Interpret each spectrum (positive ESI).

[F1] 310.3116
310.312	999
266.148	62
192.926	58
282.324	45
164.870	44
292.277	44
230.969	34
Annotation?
Best ion formula, uncertain: C20H40NO+. A better scan would help confirm this. Observed at 464 s.

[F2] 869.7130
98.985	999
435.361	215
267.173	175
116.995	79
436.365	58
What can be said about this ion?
Ion C48H103O8P2+, likely [2M+H]+ of C24H51O4P; structure open. This ion alone may not settle the call. Observed at 465 s.
Peaks:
98.985 H4O4P+

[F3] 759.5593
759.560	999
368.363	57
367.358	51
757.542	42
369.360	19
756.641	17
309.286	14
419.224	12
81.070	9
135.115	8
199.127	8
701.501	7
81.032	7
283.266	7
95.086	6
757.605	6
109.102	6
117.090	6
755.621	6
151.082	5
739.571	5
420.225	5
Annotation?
Ion C40H80NaO11+, likely [M+Na]+ of C40H80O11; structure open. This ion alone may not settle the call. Observed at 468 s.
Peaks:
81.070 C6H9+
95.086 C7H11+
109.102 C8H13+
117.090 C6H13O2+
283.266 C18H35O2+
367.358 C24H47O2+
419.224 C18H36NaO9+
759.560 C40H80NaO11+ precursor

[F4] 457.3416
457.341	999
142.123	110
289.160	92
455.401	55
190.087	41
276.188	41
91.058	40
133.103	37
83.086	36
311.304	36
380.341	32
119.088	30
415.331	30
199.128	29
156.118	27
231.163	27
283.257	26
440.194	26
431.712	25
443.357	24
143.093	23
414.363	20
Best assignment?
Best ion formula, uncertain: C24H51NaO4P+. This ion alone may not settle the call. Observed at 468 s.

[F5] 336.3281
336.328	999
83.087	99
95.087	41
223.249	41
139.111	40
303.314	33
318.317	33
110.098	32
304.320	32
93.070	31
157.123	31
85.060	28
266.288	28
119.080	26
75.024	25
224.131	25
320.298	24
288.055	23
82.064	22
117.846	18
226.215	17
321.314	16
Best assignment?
Losses from the precursor: H2O to 318.317. By mass alone: 119.080 C4H11N2O2+, 110.098 C7H12N+, 95.087 C7H11+, 83.087 C6H11+. Observed at 470 s.

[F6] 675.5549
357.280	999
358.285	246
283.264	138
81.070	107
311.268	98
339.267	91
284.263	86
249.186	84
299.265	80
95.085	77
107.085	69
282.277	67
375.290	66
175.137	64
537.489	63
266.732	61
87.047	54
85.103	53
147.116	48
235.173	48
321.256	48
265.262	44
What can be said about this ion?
Ion C42H75O6+, likely [M+H]+ of C42H74O6; structure open. Class: Steroids and steroid derivatives. A better scan would help confirm this. Observed at 473 s.
Peaks:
81.070 C6H9+
95.085 C7H11+
107.085 C8H11+
147.116 C11H15+
235.173 C15H23O2+
249.186 C16H25O2+
283.264 C18H35O2+
321.256 C24H33+
339.267 C24H35O+
357.280 C24H37O2+
375.290 C24H39O3+
537.489 C34H65O4+
Possible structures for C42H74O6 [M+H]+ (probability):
CCCCCCC(O)CCCCCCCCCCC(=O)OC1CCC2(C)C(CCC3C2CC(O)C2(C)C(C(C)CCC(=O)O)CCC32)C1 (in silico) 0.07
CCCCCCC(O)CCCCCCCCCCC(=O)OC1CCC2(C)C(C1)CC(O)C1C2CCC2(C)C(C(C)CCC(=O)O)CCC12 (in silico) 0.05
not listed 0.88

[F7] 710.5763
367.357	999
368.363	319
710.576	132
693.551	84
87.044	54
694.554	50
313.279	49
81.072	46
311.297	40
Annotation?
[M+NH4]+ of C38H76O10; a weak lead is CCCCCCCCCCCCCCCCCCCCCC(=O)OCCOCCOCCOCCOCCOCCOCCOCCO or something close to it. Class: Fatty Acyls. Observed at 473 s.
Peaks:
81.072 C6H9+
87.044 C4H7O2+
311.297 C20H39O2+
367.357 C24H47O2+
693.551 C38H77O10+ (loss of NH3)
694.554 C37H76NO10+ (loss of CH4)
710.576 C38H80NO10+ precursor
Possible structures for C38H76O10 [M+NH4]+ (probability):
CCCCCCCCCCCCCCCCCCCCCC(=O)OCCOCCOCCOCCOCCOCCOCCOCCO 0.44
not listed 0.56

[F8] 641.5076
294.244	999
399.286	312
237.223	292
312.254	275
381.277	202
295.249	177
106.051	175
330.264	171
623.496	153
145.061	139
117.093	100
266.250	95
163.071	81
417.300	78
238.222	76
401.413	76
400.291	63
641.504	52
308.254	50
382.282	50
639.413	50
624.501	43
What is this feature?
Ion C36H69N2O7+, likely [M+H]+ of C36H68N2O7; structure open. Class: Carboxylic acids and derivatives. Observed at 479 s.
Peaks:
106.051 C3H8NO3+
145.061 C5H9N2O3+
163.071 C5H11N2O4+
237.223 C16H29O+
266.250 C17H32NO+
294.244 C18H32NO2+
312.254 C18H34NO3+
330.264 C18H36NO4+
381.277 C21H37N2O4+
399.286 C21H39N2O5+
417.300 C21H41N2O6+
623.496 C36H67N2O6+ (loss of H2O)
Possible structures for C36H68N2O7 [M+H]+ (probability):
Topostin D (D640), CCCCCCCCCCCCCC(CC(=O)NCC(=O)NC(CO)C(=O)O)OC(=O)CCCCCCCCCCCC(C)C 0.14
CC(C)CCCCCCCCCCCC(=O)OC(CCCCCCCCCCC(C)C)CC(=O)NCC(=O)NC(CO)C(=O)O 0.14
NAGlySer 15:0/16:0, CCCCCCCCCCCCCCC(=O)OC(CCCCCCCC)CCCCCCC(=O)NCC(=O)NC(CO)C(=O)O 0.04
not listed 0.68

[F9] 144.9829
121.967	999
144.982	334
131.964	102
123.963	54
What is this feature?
Best ion formula, uncertain: C5H2N2NaS+. A better scan would help confirm this. Some main peaks are unassigned, so the spectrum may be mixed. Observed at 481 s.

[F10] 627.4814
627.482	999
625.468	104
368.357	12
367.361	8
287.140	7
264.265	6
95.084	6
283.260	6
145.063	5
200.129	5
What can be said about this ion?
Best ion formula, uncertain: C34H68NaO8+. This ion alone may not settle the call. Observed at 482 s.

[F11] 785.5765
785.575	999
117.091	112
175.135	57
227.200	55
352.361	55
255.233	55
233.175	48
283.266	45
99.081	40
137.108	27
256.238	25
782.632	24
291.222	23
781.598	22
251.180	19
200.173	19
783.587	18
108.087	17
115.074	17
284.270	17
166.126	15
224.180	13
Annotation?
Ion C42H82NaO11+, likely [M+Na]+ of C42H82O11; structure open. This ion alone may not settle the call. Observed at 490 s.
Peaks:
99.081 C6H11O+
115.074 C6H11O2+
117.091 C6H13O2+
175.135 C9H19O3+
227.200 C14H27O2+
233.175 C12H25O4+
255.233 C16H31O2+
283.266 C18H35O2+
785.575 C42H82NaO11+ precursor

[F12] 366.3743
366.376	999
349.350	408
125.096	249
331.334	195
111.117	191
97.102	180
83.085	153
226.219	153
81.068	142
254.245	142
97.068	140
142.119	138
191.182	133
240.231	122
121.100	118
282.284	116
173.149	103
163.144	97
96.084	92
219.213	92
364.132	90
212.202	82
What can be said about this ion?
Likely the lipid FA 24:1 amide (C24H47NO, [M+H]+). Observed at 491 s.
Peaks:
81.068 C6H9+
83.085 C6H11+
97.102 C7H13+
111.117 C8H15+
121.100 C9H13+
125.096 C8H13O+
191.182 C14H23+
212.202 C13H26NO+
226.219 C14H28NO+
240.231 C15H30NO+
331.334 C24H43+ (loss of H2O + NH3)
349.350 C24H45O+ (loss of NH3)
366.376 C24H48NO+ precursor

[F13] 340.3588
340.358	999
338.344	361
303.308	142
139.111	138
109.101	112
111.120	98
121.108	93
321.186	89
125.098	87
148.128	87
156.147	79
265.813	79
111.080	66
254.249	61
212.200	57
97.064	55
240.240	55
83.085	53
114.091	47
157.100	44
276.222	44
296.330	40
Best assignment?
Best ion formula, uncertain: C22H46NO+. A better scan would help confirm this. Observed at 493 s.

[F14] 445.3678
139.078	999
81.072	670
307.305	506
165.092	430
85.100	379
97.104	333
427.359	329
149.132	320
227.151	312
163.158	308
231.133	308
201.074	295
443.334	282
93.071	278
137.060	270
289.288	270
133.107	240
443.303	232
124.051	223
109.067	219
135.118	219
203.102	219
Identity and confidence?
The ion is C29H49O3+. A better scan would help confirm this. Some main peaks are unassigned, so the spectrum may be mixed. Observed at 494 s.

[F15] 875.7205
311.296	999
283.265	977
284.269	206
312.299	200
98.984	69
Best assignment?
[M+H]+ of C50H98O11; a weak lead is CCCCCCCCCCCCCCCCCC(=O)OCCOCCOCCOCCOCCOCCOCCOCCOC(=O)CCCCCCCCCCCCCCC or something close to it. Observed at 496 s.
Peaks:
283.265 C18H35O2+
311.296 C20H39O2+
Possible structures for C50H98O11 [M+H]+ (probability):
CCCCCCCCCCCCCCCCCC(=O)OCCOCCOCCOCCOCCOCCOCCOCCOC(=O)CCCCCCCCCCCCCCC 0.40
not listed 0.60

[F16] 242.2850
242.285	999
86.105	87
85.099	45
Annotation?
Best ion formula, uncertain: C16H36N+. A better scan would help confirm this. Observed at 499 s.

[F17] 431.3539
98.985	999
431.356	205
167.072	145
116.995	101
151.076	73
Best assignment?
Best ion formula, uncertain: C28H47O3+. A better scan would help confirm this. Some main peaks are unassigned, so the spectrum may be mixed. Observed at 502 s.

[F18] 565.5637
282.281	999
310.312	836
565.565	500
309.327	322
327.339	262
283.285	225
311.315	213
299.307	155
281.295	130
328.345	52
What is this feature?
Likely N-[2-(hexadecanoylamino)ethyl]octadecanamide, CCCCCCCCCCCCCCCCCC(=O)NCCNC(=O)CCCCCCCCCCCCCCC or a close isomer (C36H72N2O2, [M+H]+). Observed at 505 s.
Peaks:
281.295 C18H37N2+
282.281 C18H36NO+
299.307 C18H39N2O+
309.327 C20H41N2+
310.312 C20H40NO+
327.339 C20H43N2O+
565.565 C36H73N2O2+ precursor
Possible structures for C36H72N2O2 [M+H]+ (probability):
N-[2-(hexadecanoylamino)ethyl]octadecanamide, CCCCCCCCCCCCCCCCCC(=O)NCCNC(=O)CCCCCCCCCCCCCCC 0.72
not listed 0.28

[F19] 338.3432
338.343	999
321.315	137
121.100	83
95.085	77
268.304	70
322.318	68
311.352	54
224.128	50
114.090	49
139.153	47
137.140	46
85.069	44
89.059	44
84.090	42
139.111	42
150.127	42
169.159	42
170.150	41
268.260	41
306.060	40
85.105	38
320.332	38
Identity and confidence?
Best ion formula, uncertain: C22H44NO+. Observed at 508 s.

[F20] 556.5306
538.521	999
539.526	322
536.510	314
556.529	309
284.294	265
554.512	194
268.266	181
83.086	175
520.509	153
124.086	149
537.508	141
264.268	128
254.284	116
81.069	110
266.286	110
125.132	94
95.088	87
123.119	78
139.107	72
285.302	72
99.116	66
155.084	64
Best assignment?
Ion C34H70NO4+, likely [M+H]+ of C34H69NO4; structure open. Class: Sphingolipids. Observed at 509 s.
Peaks:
81.069 C6H9+
83.086 C6H11+
99.116 C7H15+
125.132 C9H17+
254.284 C17H36N+
264.268 C18H34N+
266.286 C18H36N+
268.266 C17H34NO+
284.294 C18H38NO+
520.509 C34H66NO2+ (loss of 2 H2O)
538.521 C34H68NO3+ (loss of H2O)
556.529 C34H70NO4+ precursor

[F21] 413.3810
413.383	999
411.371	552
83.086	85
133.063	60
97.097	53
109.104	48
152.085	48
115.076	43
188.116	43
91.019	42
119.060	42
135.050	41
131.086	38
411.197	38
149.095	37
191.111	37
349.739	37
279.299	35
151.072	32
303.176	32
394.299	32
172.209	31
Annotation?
By mass alone: 131.086 C10H11+, 83.086 C6H11+. Observed at 510 s.

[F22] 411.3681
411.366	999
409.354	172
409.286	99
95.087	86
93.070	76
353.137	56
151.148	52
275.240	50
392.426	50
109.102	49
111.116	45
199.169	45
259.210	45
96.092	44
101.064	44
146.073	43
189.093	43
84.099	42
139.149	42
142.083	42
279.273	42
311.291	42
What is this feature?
Best ion formula, uncertain: C29H47O+. A better scan would help confirm this. Observed at 511 s.

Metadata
Organism or sample type: Homo sapiens
Instrument: maXis
Run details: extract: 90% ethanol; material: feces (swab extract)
Title: AMG 500 09202016
Accession: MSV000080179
